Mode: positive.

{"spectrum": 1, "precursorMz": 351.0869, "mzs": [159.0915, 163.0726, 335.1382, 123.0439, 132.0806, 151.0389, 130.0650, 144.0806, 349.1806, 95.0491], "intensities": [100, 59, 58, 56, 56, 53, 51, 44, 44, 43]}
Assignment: Fragments with one fitting formula: 159.0915 C10H11N2+, 144.0806 C10H10N+, 132.0806 C9H10N+, 130.0650 C9H8N+. Commonly read as 159.0915 (tryptophan immonium), 130.0650 (indole methylene), though other structures fit. Retention time: 3.5 min.

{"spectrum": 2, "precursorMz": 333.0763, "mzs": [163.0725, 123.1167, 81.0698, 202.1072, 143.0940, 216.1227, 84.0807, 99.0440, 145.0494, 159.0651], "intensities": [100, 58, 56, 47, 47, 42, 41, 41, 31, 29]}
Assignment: Fragments with one fitting formula: 123.1167 C9H15+, 84.0807 C5H10N+, 81.0698 C6H9+. Commonly read as 84.0807 (lysine or pipecolate immonium), though other structures fit. Retention time: 3.5 min.

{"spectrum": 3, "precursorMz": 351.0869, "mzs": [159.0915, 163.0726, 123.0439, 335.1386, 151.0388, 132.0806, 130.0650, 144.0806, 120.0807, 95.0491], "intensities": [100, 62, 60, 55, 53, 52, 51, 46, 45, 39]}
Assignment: Ranked ion formulas (unconfirmed): C13H15N6O4S+ (82% of fragment height). Fragments with one fitting formula: 159.0915 C10H11N2+, 144.0806 C10H10N+, 132.0806 C9H10N+, 130.0650 C9H8N+, 120.0807 C8H10N+. Commonly read as 159.0915 (tryptophan immonium), 130.0650 (indole methylene), 120.0807 (phenylalanine immonium), though other structures fit. Retention time: 3.5 min.

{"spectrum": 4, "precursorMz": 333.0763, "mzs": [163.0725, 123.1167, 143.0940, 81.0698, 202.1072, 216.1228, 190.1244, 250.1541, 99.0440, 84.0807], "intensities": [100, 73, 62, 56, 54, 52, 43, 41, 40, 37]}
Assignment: Fragments with one fitting formula: 123.1167 C9H15+, 84.0807 C5H10N+, 81.0698 C6H9+. Commonly read as 84.0807 (lysine or pipecolate immonium), though other structures fit. Retention time: 3.5 min.

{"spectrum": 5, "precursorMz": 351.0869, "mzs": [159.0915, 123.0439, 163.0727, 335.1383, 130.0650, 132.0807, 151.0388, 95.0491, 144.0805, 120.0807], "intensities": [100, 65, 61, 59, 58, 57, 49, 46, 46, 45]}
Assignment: Ranked ion formulas (unconfirmed): C13H15N6O4S+ (85% of fragment height). Fragments with one fitting formula: 159.0915 C10H11N2+, 144.0805 C10H10N+, 132.0807 C9H10N+, 130.0650 C9H8N+, 120.0807 C8H10N+. Commonly read as 159.0915 (tryptophan immonium), 130.0650 (indole methylene), 120.0807 (phenylalanine immonium), though other structures fit. Retention time: 3.5 min.

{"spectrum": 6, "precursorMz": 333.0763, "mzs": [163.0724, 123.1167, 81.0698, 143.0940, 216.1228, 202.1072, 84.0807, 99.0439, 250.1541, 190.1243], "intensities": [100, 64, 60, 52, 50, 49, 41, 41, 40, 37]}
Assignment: Fragments with one fitting formula: 123.1167 C9H15+, 84.0807 C5H10N+, 81.0698 C6H9+. Commonly read as 84.0807 (lysine or pipecolate immonium), though other structures fit. Retention time: 3.5 min.

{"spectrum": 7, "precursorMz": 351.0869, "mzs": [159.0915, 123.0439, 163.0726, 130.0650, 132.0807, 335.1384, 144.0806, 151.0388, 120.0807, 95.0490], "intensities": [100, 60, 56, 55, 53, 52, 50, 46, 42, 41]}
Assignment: Ranked ion formulas (unconfirmed): C13H15N6O4S+ (86% of fragment height). Fragments with one fitting formula: 159.0915 C10H11N2+, 144.0806 C10H10N+, 132.0807 C9H10N+, 130.0650 C9H8N+, 120.0807 C8H10N+. Commonly read as 159.0915 (tryptophan immonium), 130.0650 (indole methylene), 120.0807 (phenylalanine immonium), though other structures fit. Retention time: 3.5 min.

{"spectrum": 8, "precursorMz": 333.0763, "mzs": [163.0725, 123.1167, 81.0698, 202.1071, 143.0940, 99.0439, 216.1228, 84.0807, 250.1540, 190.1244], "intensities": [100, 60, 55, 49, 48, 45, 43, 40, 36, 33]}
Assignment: Fragments with one fitting formula: 123.1167 C9H15+, 84.0807 C5H10N+, 81.0698 C6H9+. Commonly read as 84.0807 (lysine or pipecolate immonium), though other structures fit. Retention time: 3.5 min.

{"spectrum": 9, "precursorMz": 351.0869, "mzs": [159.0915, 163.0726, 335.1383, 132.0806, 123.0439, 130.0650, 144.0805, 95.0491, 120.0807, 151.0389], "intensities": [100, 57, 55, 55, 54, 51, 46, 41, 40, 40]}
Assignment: Fragments with one fitting formula: 159.0915 C10H11N2+, 144.0805 C10H10N+, 132.0806 C9H10N+, 130.0650 C9H8N+, 120.0807 C8H10N+. Commonly read as 159.0915 (tryptophan immonium), 130.0650 (indole methylene), 120.0807 (phenylalanine immonium), though other structures fit. Retention time: 3.5 min.

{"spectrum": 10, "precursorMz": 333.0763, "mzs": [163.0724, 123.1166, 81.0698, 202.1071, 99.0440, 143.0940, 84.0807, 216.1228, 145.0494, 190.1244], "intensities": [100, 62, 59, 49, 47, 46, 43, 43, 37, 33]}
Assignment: Fragments with one fitting formula: 123.1166 C9H15+, 84.0807 C5H10N+, 81.0698 C6H9+. Commonly read as 84.0807 (lysine or pipecolate immonium), though other structures fit. Retention time: 3.5 min.

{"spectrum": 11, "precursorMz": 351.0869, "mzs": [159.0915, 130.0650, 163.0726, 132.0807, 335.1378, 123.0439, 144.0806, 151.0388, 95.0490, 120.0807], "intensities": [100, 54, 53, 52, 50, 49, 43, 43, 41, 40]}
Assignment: Ranked ion formulas (unconfirmed): C13H15N6O4S+ (86% of fragment height). Fragments with one fitting formula: 159.0915 C10H11N2+, 144.0806 C10H10N+, 132.0807 C9H10N+, 130.0650 C9H8N+, 120.0807 C8H10N+. Commonly read as 159.0915 (tryptophan immonium), 130.0650 (indole methylene), 120.0807 (phenylalanine immonium), though other structures fit. Retention time: 3.5 min.

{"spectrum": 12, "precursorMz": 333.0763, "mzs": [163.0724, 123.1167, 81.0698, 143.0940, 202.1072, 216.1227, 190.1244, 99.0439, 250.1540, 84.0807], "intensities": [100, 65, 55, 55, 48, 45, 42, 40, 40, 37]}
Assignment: Fragments with one fitting formula: 123.1167 C9H15+, 84.0807 C5H10N+, 81.0698 C6H9+. Commonly read as 84.0807 (lysine or pipecolate immonium), though other structures fit. Retention time: 3.5 min.

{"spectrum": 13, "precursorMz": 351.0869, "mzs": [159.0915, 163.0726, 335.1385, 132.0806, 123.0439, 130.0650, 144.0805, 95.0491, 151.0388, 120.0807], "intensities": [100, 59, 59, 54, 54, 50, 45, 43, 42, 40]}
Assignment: Fragments with one fitting formula: 159.0915 C10H11N2+, 144.0805 C10H10N+, 132.0806 C9H10N+, 130.0650 C9H8N+, 120.0807 C8H10N+. Commonly read as 159.0915 (tryptophan immonium), 130.0650 (indole methylene), 120.0807 (phenylalanine immonium), though other structures fit. Retention time: 3.5 min.

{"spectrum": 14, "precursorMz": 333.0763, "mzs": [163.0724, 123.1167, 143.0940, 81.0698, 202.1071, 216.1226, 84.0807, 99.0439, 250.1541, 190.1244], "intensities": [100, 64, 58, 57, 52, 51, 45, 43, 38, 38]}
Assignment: Fragments with one fitting formula: 123.1167 C9H15+, 84.0807 C5H10N+, 81.0698 C6H9+. Commonly read as 84.0807 (lysine or pipecolate immonium), though other structures fit. Retention time: 3.5 min.

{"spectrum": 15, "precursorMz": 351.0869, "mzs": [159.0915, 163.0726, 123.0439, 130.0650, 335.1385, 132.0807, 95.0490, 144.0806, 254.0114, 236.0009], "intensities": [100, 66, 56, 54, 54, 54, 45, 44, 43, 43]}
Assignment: Ranked ion formulas (unconfirmed): C13H15N6O4S+ (94% of fragment height). Fragments with one fitting formula: 159.0915 C10H11N2+, 144.0806 C10H10N+, 132.0807 C9H10N+, 130.0650 C9H8N+. Commonly read as 159.0915 (tryptophan immonium), 130.0650 (indole methylene), though other structures fit. Retention time: 3.5 min.

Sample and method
Instrument: Q Exactive
Method: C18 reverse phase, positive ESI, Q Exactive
Run type: pooled QC
Data set: Chemical and Genetic Fungal Diversity
Tags: LCMS, ALTERNARIA
